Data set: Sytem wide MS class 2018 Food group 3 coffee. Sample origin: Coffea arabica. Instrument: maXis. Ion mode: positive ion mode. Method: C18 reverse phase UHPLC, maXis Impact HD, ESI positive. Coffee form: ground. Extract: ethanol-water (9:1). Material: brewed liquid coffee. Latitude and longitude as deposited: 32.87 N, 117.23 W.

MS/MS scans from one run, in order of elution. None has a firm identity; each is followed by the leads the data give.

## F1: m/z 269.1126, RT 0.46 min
114.0552,38(C5H8NO2+)  122.0592,10(C7H8NO+)  124.0771,12  136.0741,9  139.0857,31  140.0706,15(C7H10NO2+)  142.0862,65(C7H12NO2+)  151.0846,11  169.0983,13(C8H13N2O2+)  178.0747,12(C9H10N2O2+•)  183.1130,28(C9H15N2O2+ loss of C3H2O3)  190.0703,9(C7H12NO5+ loss of C5H5N)  193.0968,9(C10H13N2O2+ loss of C2H4O3)  197.0913,39  211.1079,100(C10H15N2O3+ loss of C2H2O2)  212.1112,9  267.1343,10  269.1129,11(precursor)
-> Tentative composition C12H17N2O5+.

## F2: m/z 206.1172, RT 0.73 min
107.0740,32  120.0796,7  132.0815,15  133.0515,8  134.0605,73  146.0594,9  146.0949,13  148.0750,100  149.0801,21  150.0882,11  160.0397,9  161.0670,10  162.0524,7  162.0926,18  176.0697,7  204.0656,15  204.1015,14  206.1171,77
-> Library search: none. No formula scored well. Precursor loses C2H4O2 to 146.0949. By mass alone: 133.0515 C6H5N4+.

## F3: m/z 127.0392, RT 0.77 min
71.0157,2  109.0288,14(C6H5O2+ loss of H2O)  127.0389,100(precursor)
-> The ion is C6H7O3+. This scan alone may not settle the call.

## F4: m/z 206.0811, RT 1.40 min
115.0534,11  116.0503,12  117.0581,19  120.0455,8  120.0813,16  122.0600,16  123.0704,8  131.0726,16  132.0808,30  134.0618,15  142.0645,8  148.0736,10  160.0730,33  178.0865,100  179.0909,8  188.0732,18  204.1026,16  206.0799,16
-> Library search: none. No formula scored well. Precursor loses CO to 178.0865, C2H2O3 to 132.0808, C3H2O3 to 120.0813. By mass alone: 132.0808 C9H10N+, 122.0600 C7H8NO+, 120.0813 C8H10N+.

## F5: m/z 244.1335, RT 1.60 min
103.0530,3  131.0507,4  131.0736,3  135.0409,2  137.0579,2  149.0578,3  149.1103,4  163.0365,3  186.0914,15(C12H12NO+ loss of C3H6O)  187.0975,3  214.0406,3  214.0868,100(C13H12NO2+ loss of C2H6)  215.0907,14  229.1096,56(C14H15NO2+•)  230.1113,5  242.1126,2  244.1324,33(precursor)
-> Ion C15H18NO2+, likely [M+H]+ of C15H17NO2; structure open.
Chance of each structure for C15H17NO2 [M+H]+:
- 5,8-dimethoxy-1,2,3,4-tetrahydroacridine, COc1ccc(OC)c2nc3c(cc12)CCCC3, p=0.13
- other, p=0.87

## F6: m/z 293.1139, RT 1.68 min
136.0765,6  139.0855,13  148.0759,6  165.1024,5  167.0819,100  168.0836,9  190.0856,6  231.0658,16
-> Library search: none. Formula candidates: C14H17N2O5+ (score 0.25, explains 62%). By mass alone: 167.0819 C8H11N2O2+.

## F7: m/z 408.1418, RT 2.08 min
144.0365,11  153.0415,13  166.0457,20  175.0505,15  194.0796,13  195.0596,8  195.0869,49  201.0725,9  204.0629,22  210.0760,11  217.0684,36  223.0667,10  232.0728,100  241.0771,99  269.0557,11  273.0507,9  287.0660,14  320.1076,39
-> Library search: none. No formula scored well.

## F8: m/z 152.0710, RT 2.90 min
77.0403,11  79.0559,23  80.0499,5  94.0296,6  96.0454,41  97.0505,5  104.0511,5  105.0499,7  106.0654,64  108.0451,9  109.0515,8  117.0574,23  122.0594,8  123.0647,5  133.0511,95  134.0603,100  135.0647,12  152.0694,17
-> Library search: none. No formula scored well. Precursor loses H2O to 134.0603, CH2O2 to 106.0654. By mass alone: 106.0654 C7H8N+, 80.0499 C5H6N+.

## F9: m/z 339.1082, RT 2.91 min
111.0433,7(C6H7O2+)  119.0492,19(C8H7O+)  120.0527,6  123.0445,35(C7H7O2+)  136.0793,5  147.0442,100(C9H7O2+)  148.0491,6  163.0398,9(C9H7O3+)  165.0545,29(C9H9O3+)  246.1073,4  268.0579,8  296.0993,5  337.1446,5
-> Tentatively 4-P-Coumaroylquinic acid, O=C(C=Cc1ccc(O)cc1)OC1C(O)CC(O)(C(=O)O)CC1O or a related isomer (C16H18O8, [M+H]+).
Chance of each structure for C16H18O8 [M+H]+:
- O=C(C=Cc1ccc(O)cc1)OC1CC(O)(C(=O)O)CC(O)C1O, p=0.30
- 4-P-Coumaroylquinic acid, O=C(C=Cc1ccc(O)cc1)OC1C(O)CC(O)(C(=O)O)CC1O, p=0.12
- other, p=0.58

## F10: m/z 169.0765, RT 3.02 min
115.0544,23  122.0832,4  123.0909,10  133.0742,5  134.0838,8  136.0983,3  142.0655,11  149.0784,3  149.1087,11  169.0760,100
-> Tentative composition C11H9N2+. This scan alone may not settle the call.

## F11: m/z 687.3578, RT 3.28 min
115.0865,10(C5H11N2O+)  163.0391,17(C9H7O3+)  184.1074,14  195.0892,16(C10H13NO3+•)  221.1043,15(C10H13N4O2+)  249.0978,100  250.0988,14  283.0604,37(C16H11O5+)  325.0718,15  326.1827,13(C14H24N5O4+)  334.1855,12  362.1826,79(C17H24N5O4+)  363.1867,22  545.2817,18  546.2924,9(C27H40N5O7+)  573.2777,51(C26H37N8O7+)  574.2795,19  687.3534,18(precursor)
-> Ion C31H47N10O8+, likely [M+H]+ of C31H46N10O8; structure open. Likely class: Polypeptides.

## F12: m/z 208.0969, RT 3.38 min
93.0713,3  98.0599,5(C5H8NO+)  103.0550,16(C8H7+)  114.0932,5  115.0552,3  120.0811,100(C8H10N+ phenylalanine immonium)  121.0828,7  135.0481,3  135.0895,3  138.1270,9  143.0479,3  150.1107,3  153.0673,3  154.0716,5  160.0762,4(C10H10NO+ loss of CH4O2)  161.1074,13  166.0830,4  191.0683,3
-> [M+H]+ of C11H13NO3, probably N-acetylphenylalanine, CC(=O)NC(Cc1ccccc1)C(=O)O. Likely class: Carboxylic acids and derivatives.
Chance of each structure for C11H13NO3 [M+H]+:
- N-acetylphenylalanine, CC(=O)NC(Cc1ccccc1)C(=O)O, p=0.73
- other, p=0.27

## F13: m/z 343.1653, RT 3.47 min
96.0451,41(C5H6NO+)  120.0816,76(C8H10N+)  128.0511,16  131.0506,7  146.0606,100(C9H8NO+)  147.0613,9  148.0721,7  161.0674,8  162.0540,9  166.0849,19  183.1509,10  192.0678,9  217.0799,7  232.0963,7(C13H14NO3+)  298.1046,9  298.1502,9  341.1495,13  343.1654,57(precursor)
-> Tentative composition C19H23N2O4+.

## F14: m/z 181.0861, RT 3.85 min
83.0502,18(C5H7O+ loss of C5H6O2)  91.0551,7(C7H7+ loss of C3H6O3)  93.0721,4  97.0277,3  105.0454,2  107.0493,2  109.0667,4  111.0447,69(C6H7O2+ loss of C4H6O)  121.0673,3  125.0605,4(C7H9O2+ loss of C3H4O)  135.0429,5  138.0907,2  139.0392,100(C7H7O3+ loss of C3H6)  139.0764,12(C8H11O2+ loss of C2H2O)  140.0421,4  162.0918,3  163.0789,5  181.0866,47(precursor)
-> Tentative composition C10H13O3+. The call may need more than this one scan.

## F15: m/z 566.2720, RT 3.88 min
110.0702,41  156.0764,100(C6H10N3O2+)  157.0795,8  159.0925,50(C10H11N2+)  163.0397,23(C9H7O3+)  177.0517,14  187.0859,8(C11H11N2O+)  197.1277,7  255.0646,12  283.0636,15  311.0912,16(C18H15O5+)  313.1787,10  325.1299,12(C17H17N4O3+)  342.1581,13(C19H22N2O4+•)  563.2491,11  564.2097,26  564.2693,17  566.2708,41(precursor)
-> Ion C28H36N7O6+, likely [M+H]+ of C28H35N7O6; structure open. Likely class: Polypeptides. This scan alone may not settle the call.
Chance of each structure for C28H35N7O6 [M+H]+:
- CCC(C)C(NC(=O)C1CCC(=O)N1)C(=O)NC(Cc1c[nH]c2ccccc12)C(=O)NC(Cc1cnc[nH]1)C(=O)O (in silico), p=0.15
- CC(C)CC(NC(=O)C1CCC(=O)N1)C(=O)NC(Cc1c[nH]c2ccccc12)C(=O)NC(Cc1cnc[nH]1)C(=O)O (in silico), p=0.05
- other, p=0.80

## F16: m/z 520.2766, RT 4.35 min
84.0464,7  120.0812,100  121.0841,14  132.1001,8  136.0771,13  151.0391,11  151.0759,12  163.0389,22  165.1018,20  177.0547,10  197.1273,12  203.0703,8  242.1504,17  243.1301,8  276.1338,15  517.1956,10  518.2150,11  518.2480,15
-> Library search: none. No formula scored well. By mass alone: 151.0759 C9H11O2+, 120.0812 C8H10N+.

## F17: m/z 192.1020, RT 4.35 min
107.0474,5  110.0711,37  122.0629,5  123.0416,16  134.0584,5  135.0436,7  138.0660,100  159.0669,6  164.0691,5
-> Tentative composition C11H14NO2+. The call may need more than this one scan. Much of the strong signal is not assigned to this ion.

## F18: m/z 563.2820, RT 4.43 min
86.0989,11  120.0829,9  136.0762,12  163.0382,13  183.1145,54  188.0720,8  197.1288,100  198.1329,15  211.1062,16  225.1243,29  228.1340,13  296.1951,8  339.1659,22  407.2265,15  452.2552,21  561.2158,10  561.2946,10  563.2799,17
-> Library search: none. No formula scored well. By mass alone: 136.0762 C8H10NO+.

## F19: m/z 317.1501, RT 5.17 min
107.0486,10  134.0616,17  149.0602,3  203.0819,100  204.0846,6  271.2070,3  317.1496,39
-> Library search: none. Formula candidates: C17H21N2O4+ (score 0.41, explains 51%).

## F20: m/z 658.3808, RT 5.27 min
70.0671,14  86.0977,5  120.0794,6  136.0760,5(C8H10NO+)  155.1175,6(C8H15N2O+)  158.1173,5(C8H16NO2+)  183.1530,7  195.0864,6(C7H15O6+)  217.1327,19(C11H15N5+•)  229.1547,100(C11H21N2O3+)  230.1568,13  245.1270,16  281.1521,8  283.1630,32  284.1692,8  473.2765,5(C25H37N4O5+)  474.2760,7  656.2212,7
-> Ion C34H52N5O8+, likely [M+H]+ of C34H51N5O8; structure open.

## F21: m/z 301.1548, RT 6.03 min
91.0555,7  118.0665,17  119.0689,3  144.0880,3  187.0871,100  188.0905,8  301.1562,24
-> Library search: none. Formula candidates: C17H21N2O3+ (score 0.65, explains 43%). Top candidate: [M+H]+ of C17H20N2O3.

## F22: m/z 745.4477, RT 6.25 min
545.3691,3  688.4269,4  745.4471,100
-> Tentative composition C36H62N6NaO9+. Another ion of the same compound would help confirm this.

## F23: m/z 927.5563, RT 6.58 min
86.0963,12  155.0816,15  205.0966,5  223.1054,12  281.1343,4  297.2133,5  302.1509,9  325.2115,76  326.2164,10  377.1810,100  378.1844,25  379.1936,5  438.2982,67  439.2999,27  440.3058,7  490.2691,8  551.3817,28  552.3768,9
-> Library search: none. No formula scored well. By mass alone: 155.0816 C7H11N2O2+, 86.0963 C5H12N+.
